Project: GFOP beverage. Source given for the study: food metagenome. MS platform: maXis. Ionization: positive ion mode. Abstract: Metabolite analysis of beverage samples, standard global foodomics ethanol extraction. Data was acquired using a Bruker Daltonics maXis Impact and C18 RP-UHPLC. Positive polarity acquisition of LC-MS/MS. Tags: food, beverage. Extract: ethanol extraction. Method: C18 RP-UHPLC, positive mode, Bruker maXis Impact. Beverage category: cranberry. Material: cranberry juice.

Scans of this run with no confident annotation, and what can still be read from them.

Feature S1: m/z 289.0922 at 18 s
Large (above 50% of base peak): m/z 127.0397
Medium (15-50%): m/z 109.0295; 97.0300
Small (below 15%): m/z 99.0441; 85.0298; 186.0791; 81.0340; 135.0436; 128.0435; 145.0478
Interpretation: Ion formula probably C12H17O8+. Another ion of the same compound would help confirm this. Confidence 0.73.
Annotated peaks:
- 81.0340: C5H5O+
- 99.0441: C5H7O2+
- 127.0397: C6H7O3+
- 135.0436: C8H7O2+

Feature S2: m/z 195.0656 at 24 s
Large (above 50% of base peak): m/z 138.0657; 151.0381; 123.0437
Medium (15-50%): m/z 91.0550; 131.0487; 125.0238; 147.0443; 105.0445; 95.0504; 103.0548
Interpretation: Ion formula C10H11O4+; adduct and structure open. Confidence 0.99.
Annotated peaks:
- 91.0550: C7H7+
- 103.0548: C8H7+ loss of C2H4O4
- 123.0437: C7H7O2+ loss of C3H4O2
- 125.0238: C6H5O3+ loss of C4H6O
- 131.0487: C9H7O+ loss of CH2O2 + H2O
- 147.0443: C9H7O2+ loss of CH4O2
- 151.0381: C8H7O3+ loss of C2H4O

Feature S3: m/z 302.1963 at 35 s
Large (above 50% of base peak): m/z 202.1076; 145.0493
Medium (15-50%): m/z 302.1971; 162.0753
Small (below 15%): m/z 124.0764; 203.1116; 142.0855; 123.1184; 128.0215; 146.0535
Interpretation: [M+H]+ of C15H27NO5, probably CC1(C)CC(O)CC(C)(C)N1CCOC(=O)CCC(=O)O. Confidence 0.71.
Chance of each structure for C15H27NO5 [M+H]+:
- 0.71 CC1(C)CC(O)CC(C)(C)N1CCOC(=O)CCC(=O)O
- 0.29 not listed
Annotated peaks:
- 124.0764: C7H10NO+
- 142.0855: C7H12NO2+
- 145.0493: C6H9O4+ from *CCOC(=O)CCC(=O)O
- 162.0753: C6H12NO4+
- 202.1076: C9H16NO4+
- 302.1971: C15H28NO5+ precursor

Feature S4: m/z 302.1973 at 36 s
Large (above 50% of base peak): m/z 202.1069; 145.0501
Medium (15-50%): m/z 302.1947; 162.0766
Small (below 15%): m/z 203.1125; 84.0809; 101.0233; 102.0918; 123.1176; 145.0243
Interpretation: [M+H]+ of C15H27NO5, probably CC1(C)CC(O)CC(C)(C)N1CCOC(=O)CCC(=O)O. Confidence 0.71.
Chance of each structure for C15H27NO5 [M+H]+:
- 0.71 CC1(C)CC(O)CC(C)(C)N1CCOC(=O)CCC(=O)O
- 0.29 not listed
Annotated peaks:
- 84.0809: C5H10N+ tetrahydropyridinium (piperidine type)
- 101.0233: C4H5O3+ from *C(=O)CCC(=O)O
- 102.0918: C5H12NO+
- 123.1176: C9H15+
- 145.0501: C6H9O4+ from *CCOC(=O)CCC(=O)O
- 162.0766: C6H12NO4+
- 202.1069: C9H16NO4+
- 302.1947: C15H28NO5+ precursor

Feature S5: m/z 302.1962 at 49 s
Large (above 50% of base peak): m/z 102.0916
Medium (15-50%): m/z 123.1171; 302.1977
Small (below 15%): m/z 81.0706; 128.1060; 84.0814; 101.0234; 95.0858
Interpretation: Tentatively CC1(C)CC(OC(=O)CCC(=O)O)CC(C)(C)N1CCO (C15H27NO5, [M+H]+). Confidence 0.65.
Chance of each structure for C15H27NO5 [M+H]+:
- 0.65 CC1(C)CC(OC(=O)CCC(=O)O)CC(C)(C)N1CCO
- 0.05 CC1(C)CC(O)CC(C)(C)N1CCOC(=O)CCC(=O)O
- 0.04 CCON1C(C)(C)CC(OC(=O)CCC(=O)O)CC1(C)C
- 0.03 CC(O)N1C(C)(C)CC(OC(=O)CCC(=O)O)CC1(C)C
- 0.23 not listed
Annotated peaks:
- 81.0706: C6H9+
- 84.0814: C5H10N+
- 95.0858: C7H11+
- 101.0234: C4H5O3+
- 102.0916: C5H12NO+
- 123.1171: C9H15+
- 128.1060: C7H14NO+
- 302.1977: C15H28NO5+ precursor

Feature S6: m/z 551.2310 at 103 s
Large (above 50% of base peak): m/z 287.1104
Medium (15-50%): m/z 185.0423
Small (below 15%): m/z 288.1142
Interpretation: Ion formula probably C22H40NaO14+. Confidence 0.70.
Annotated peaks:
- 185.0423: C6H10NaO5+
- 287.1104: C11H20NaO7+

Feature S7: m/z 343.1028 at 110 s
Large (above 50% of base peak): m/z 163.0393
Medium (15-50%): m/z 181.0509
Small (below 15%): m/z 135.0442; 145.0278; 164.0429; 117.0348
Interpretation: [M+H]+ of C15H18O9; a weak lead is Caffeic acid hexoside, O=C(C=Cc1ccc(O)c(O)c1)OC1OC(CO)C(O)C(O)C1O or something close to it. Class: Cinnamic acids and derivatives. Confidence 0.60.
Chance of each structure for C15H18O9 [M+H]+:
- 0.60 Caffeic acid hexoside, O=C(C=Cc1ccc(O)c(O)c1)OC1OC(CO)C(O)C(O)C1O
- 0.04 Caffeic acid 3-glucoside, O=C(O)C=Cc1ccc(O)c(OC2OC(CO)C(O)C(O)C2O)c1
- 0.36 not listed
Annotated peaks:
- 135.0442: C8H7O2+
- 145.0278: C9H5O2+
- 163.0393: C9H7O3+

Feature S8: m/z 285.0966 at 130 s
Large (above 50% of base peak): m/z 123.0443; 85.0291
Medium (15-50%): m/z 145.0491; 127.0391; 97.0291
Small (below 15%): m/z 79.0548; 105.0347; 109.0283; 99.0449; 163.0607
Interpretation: Likely Benzoyl-beta-D-glucoside, O=C(OC1OC(CO)C(O)C(O)C1O)c1ccccc1 or a close isomer (C13H16O7, [M+H]+). Class: Organooxygen compounds. Confidence 0.83.
Chance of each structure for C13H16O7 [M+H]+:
- 0.37 Benzoyl-beta-D-glucoside, O=C(OC1OC(CO)C(O)C(O)C1O)c1ccccc1
- 0.63 not listed
Annotated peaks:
- 79.0548: C6H7+
- 85.0291: C4H5O2+
- 97.0291: C5H5O2+
- 99.0449: C5H7O2+
- 109.0283: C6H5O2+
- 123.0443: C7H7O2+
- 127.0391: C6H7O3+
- 145.0491: C6H9O4+
- 163.0607: C6H11O5+

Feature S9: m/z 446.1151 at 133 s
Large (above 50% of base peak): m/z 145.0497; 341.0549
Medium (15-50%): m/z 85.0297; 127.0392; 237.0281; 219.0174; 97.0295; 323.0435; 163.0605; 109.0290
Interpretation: By mass alone: 163.0605 C6H11O5+, 145.0497 C6H9O4+, 127.0392 C6H7O3+, 109.0290 C6H5O2+. Possible markers: 163.0605 (hexose oxonium).

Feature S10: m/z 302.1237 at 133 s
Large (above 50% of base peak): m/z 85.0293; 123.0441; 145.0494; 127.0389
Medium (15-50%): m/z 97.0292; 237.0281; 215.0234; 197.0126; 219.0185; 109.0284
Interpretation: Likely Benzoyl-beta-D-glucoside, O=C(OC1OC(CO)C(O)C(O)C1O)c1ccccc1 or a close isomer (C13H16O7, [M+NH4]+). Confidence 0.76.
Chance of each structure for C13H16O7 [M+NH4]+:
- 0.76 Benzoyl-beta-D-glucoside, O=C(OC1OC(CO)C(O)C(O)C1O)c1ccccc1
- 0.03 O=C(OC1OC(C(O)CO)C(O)C1O)c1ccccc1
- 0.21 not listed
Annotated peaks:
- 85.0293: C4H5O2+
- 97.0292: C5H5O2+
- 109.0284: C6H5O2+
- 123.0441: C7H7O2+
- 127.0389: C6H7O3+
- 145.0494: C6H9O4+

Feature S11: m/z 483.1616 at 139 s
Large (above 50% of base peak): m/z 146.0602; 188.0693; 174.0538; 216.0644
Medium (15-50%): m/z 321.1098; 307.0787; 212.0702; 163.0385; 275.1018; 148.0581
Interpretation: Ion C21H27N2O11+, likely [M+H]+ of C21H26N2O11; structure open.

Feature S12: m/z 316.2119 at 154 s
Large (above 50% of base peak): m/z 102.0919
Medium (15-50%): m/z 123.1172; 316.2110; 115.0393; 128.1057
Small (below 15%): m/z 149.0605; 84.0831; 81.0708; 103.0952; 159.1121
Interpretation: Ion C16H30NO5+, likely [M+H]+ of C16H29NO5; structure open. Class: Fatty Acyls. Confidence 0.89.
Chance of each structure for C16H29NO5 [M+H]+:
- 0.11 COC(=O)CCC(=O)OCCN1C(C)(C)CC(O)CC1(C)C
- 0.03 CC1(C)CC(OC(=O)CCCC(=O)O)CC(C)(C)N1CCO (in silico)
- 0.03 COC(=O)CCC(=O)OC1CC(C)(C)N(CCO)C(C)(C)C1 (in silico)
- 0.83 not listed
Annotated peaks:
- 81.0708: C6H9+
- 102.0919: C5H12NO+
- 115.0393: C5H7O3+
- 123.1172: C9H15+
- 149.0605: C9H9O2+
- 316.2110: C16H30NO5+ precursor

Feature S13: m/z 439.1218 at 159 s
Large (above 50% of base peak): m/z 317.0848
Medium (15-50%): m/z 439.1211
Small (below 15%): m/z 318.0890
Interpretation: [M+Na]+ of C18H24O11; a weak lead is O=C(OC1OC(COC2OCC(O)C(O)C2O)C(O)C(O)C1O)c1ccccc1 or something close to it. Another ion of the same compound would help confirm this. Confidence 0.50.
Annotated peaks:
- 317.0848: C11H18NaO9+
- 439.1211: C18H24NaO11+ precursor

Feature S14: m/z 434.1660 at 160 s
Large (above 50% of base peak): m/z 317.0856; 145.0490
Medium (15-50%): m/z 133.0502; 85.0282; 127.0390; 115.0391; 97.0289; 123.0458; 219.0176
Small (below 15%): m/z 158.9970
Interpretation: Ion formula C18H28NO11+; adduct and structure open. Confidence 0.97.
Annotated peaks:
- 85.0282: C4H5O2+
- 97.0289: C5H5O2+
- 115.0391: C5H7O3+
- 127.0390: C6H7O3+
- 133.0502: C5H9O4+
- 145.0490: C6H9O4+

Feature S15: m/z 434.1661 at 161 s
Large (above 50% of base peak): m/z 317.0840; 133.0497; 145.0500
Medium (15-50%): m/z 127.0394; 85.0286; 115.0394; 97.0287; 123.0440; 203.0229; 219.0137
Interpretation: Ion formula C18H28NO11+; adduct and structure open. Confidence 0.97.
Annotated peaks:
- 85.0286: C4H5O2+
- 97.0287: C5H5O2+
- 115.0394: C5H7O3+
- 123.0440: C7H7O2+
- 127.0394: C6H7O3+
- 133.0497: C5H9O4+
- 145.0500: C6H9O4+
- 219.0137: C7H7O8+

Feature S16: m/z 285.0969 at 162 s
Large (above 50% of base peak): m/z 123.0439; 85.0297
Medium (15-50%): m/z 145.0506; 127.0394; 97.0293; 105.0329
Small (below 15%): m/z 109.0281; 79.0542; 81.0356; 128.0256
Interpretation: Losses from the precursor: C6H10O5 to 123.0439, C6H12O6 to 105.0329. By mass alone: 145.0506 C7H5N4+, 127.0394 C6H7O3+, 123.0439 C7H7O2+, 109.0281 C6H5O2+, 79.0542 C6H7+.

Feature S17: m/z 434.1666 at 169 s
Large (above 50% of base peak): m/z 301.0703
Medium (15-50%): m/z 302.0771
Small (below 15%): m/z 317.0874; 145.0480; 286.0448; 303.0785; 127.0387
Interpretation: Ion C18H28NO11+, likely [M+NH4]+ of C18H24O11; structure open. This scan alone may not settle the call. Confidence 0.86.
Chance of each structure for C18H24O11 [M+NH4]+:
- 0.32 O=C(OC1OC(COC2OCC(O)C(O)C2O)C(O)C(O)C1O)c1ccccc1
- 0.14 O=C(OC1OC(COC2OC(CO)C(O)C2O)C(O)C(O)C1O)c1ccccc1
- 0.05 Paeonicluside, O=Cc1ccccc1OC1OC(COC2OCC(O)C(O)C2O)C(O)C(O)C1O
- 0.49 not listed
Annotated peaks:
- 127.0387: C6H7O3+
- 301.0703: C16H13O6+
- 317.0874: C13H17O9+

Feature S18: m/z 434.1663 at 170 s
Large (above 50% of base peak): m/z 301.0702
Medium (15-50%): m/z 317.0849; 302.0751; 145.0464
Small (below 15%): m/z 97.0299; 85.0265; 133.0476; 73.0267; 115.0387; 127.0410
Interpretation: Ion formula C18H28NO11+; adduct and structure open. This scan alone may not settle the call.

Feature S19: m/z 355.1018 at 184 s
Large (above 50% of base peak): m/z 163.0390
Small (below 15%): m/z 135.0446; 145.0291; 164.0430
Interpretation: [M+H]+ of C16H18O9, probably Chlorogenic Acid, O=C(C=Cc1ccc(O)c(O)c1)OC1CC(O)(C(=O)O)CC(O)C1O. Class: Cinnamic acids and derivatives. Confidence 0.87.
Chance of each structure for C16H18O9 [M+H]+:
- 0.87 Chlorogenic Acid, O=C(C=Cc1ccc(O)c(O)c1)OC1CC(O)(C(=O)O)CC(O)C1O
- 0.04 Cryptochlorogenic acid, O=C(C=Cc1ccc(O)c(O)c1)OC1C(O)CC(O)(C(=O)O)CC1O
- 0.09 not listed
Annotated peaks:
- 135.0446: C8H7O2+ from *C=Cc1ccc(O)c(O)c1
- 145.0291: C9H5O2+
- 163.0390: C9H7O3+ caffeoyl acylium

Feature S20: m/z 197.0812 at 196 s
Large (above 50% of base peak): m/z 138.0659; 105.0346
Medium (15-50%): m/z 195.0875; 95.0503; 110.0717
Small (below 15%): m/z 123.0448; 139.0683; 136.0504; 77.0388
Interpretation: Ion formula probably C10H13O4+. This spectrum alone may not be enough to confirm it. Much of the strong signal is not assigned to this ion.

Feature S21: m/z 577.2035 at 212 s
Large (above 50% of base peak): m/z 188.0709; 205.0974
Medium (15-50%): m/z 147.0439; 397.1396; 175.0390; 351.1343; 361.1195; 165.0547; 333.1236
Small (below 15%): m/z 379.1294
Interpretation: Ion formula probably C27H33N2O12+. Another ion of the same compound would help confirm this. Confidence 0.79.
Annotated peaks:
- 147.0439: C9H7O2+
- 165.0547: C9H9O3+
- 175.0390: C10H7O3+
- 188.0709: C11H10NO2+
- 205.0974: C11H13N2O2+
- 333.1236: C20H17N2O3+
- 351.1343: C20H19N2O4+
- 379.1294: C21H19N2O5+
- 397.1396: C21H21N2O6+

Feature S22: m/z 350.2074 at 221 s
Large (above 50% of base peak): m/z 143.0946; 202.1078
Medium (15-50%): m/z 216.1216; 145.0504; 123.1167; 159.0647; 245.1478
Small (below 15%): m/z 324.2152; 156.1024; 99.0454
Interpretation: By mass alone: 156.1024 C8H14NO2+, 123.1167 C9H15+.

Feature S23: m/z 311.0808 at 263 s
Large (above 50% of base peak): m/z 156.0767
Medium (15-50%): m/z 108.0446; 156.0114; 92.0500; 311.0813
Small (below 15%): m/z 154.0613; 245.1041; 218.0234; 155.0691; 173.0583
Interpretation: [M+H]+ of C12H14N4O4S, probably Sulfadimethoxine, COc1cc(NS(=O)(=O)c2ccc(N)cc2)nc(OC)n1. Class: Benzene and substituted derivatives. Confidence 0.79.
Chance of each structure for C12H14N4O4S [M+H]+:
- 0.79 Sulfadimethoxine, COc1cc(NS(=O)(=O)c2ccc(N)cc2)nc(OC)n1
- 0.09 sulphamoprine, COc1cc(OC)nc(NS(=O)(=O)c2ccc(N)cc2)n1
- 0.05 Sulfadoxine, COc1ncnc(NS(=O)(=O)c2ccc(N)cc2)c1OC
- 0.07 not listed
Annotated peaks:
- 92.0500: C6H6N+ from *c1ccc(N)cc1
- 108.0446: C6H6NO+
- 154.0613: C6H8N3O2+ from *Nc1cc(OC)nc(OC)n1
- 156.0114: C6H6NO2S+ from *S(=O)(=O)c1ccc(N)cc1
- 156.0767: C6H10N3O2+ from *Nc1cc(OC)nc(OC)n1
- 218.0234: C6H8N3O4S+ from *S(=O)(=O)Nc1cc(OC)nc(OC)n1
- 245.1041: C12H13N4O2+ loss of H2O2S
- 311.0813: C12H15N4O4S+ precursor

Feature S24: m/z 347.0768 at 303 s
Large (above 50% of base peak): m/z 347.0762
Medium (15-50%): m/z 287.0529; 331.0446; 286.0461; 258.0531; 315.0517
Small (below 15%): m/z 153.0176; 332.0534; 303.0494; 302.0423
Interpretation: Ion formula C17H15O8+; adduct and structure open. Class: Flavonoids. Confidence 1.00.
Annotated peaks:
- 153.0176: C7H5O4+
- 258.0531: C14H10O5+•
- 302.0423: C15H10O7+•
- 303.0494: C15H11O7+ loss of C2H4O
- 331.0446: C16H11O8+ loss of CH4
- 332.0534: C16H12O8+•
- 347.0762: C17H15O8+ precursor

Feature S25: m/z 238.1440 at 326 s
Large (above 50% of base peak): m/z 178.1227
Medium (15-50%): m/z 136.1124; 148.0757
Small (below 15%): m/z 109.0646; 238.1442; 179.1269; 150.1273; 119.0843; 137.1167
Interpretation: Ion C13H20NO3+, likely [M+H]+ of C13H19NO3; structure open. Confidence 0.86.
Annotated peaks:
- 109.0646: C7H9O+
- 136.1124: C9H14N+
- 148.0757: C9H10NO+ loss of C4H10O2
- 150.1273: C10H16N+ loss of C3H4O3
- 178.1227: C11H16NO+ loss of C2H4O2
- 238.1442: C13H20NO3+ precursor

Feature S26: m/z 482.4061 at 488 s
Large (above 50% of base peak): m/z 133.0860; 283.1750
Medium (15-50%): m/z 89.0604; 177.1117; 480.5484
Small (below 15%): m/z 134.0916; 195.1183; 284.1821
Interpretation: Ion C25H56NO7+, likely [M+NH4]+ of C25H52O7; structure open. Confidence 0.87.
Chance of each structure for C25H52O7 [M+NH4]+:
- 0.24 CCCCCCCCCCCCCOCCOCCOCCOCCOCCOCCO
- 0.08 CCCCCCCCCCCC(C)OCCOCCOCCOCCOCCOCCO (in silico)
- 0.68 not listed
Annotated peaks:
- 283.1750: C12H27O7+

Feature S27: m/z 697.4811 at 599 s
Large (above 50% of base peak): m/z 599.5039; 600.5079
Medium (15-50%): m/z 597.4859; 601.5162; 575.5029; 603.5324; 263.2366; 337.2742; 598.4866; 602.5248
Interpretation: Ion C39H70O8P+, likely [M+H]+ of C39H69O8P; structure open. Class: Glycerophospholipids. Confidence 0.89.
Annotated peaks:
- 263.2366: C18H31O+
- 337.2742: C21H37O3+
- 575.5029: C37H67O4+
- 597.4859: C39H65O4+ loss of H5O4P
- 599.5039: C39H67O4+ loss of H3PO4

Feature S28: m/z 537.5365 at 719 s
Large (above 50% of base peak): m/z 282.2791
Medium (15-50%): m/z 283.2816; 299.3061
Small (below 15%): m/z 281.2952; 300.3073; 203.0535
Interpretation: [M+H]+ of C34H68N2O2; a weak lead is N-[2-(hexadecanoylamino)ethyl]hexadecanamide, CCCCCCCCCCCCCCCC(=O)NCCNC(=O)CCCCCCCCCCCCCCC or something close to it. Class: Fatty Acyls. Confidence 0.68.
Chance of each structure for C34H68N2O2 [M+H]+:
- 0.68 N-[2-(hexadecanoylamino)ethyl]hexadecanamide, CCCCCCCCCCCCCCCC(=O)NCCNC(=O)CCCCCCCCCCCCCCC
- 0.32 not listed
Annotated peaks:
- 281.2952: C18H37N2+
- 282.2791: C18H36NO+
- 299.3061: C18H39N2O+

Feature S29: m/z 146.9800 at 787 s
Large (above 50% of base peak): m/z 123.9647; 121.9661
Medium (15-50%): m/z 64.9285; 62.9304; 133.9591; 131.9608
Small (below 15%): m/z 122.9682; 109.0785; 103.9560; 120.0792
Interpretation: Likely inorganic or metal-containing ion. Confidence 0.80.

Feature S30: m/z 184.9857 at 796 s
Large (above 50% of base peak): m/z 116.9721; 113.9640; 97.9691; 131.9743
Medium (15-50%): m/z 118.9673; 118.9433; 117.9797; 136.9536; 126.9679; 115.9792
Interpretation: Likely inorganic or metal-containing ion. Confidence 0.80.
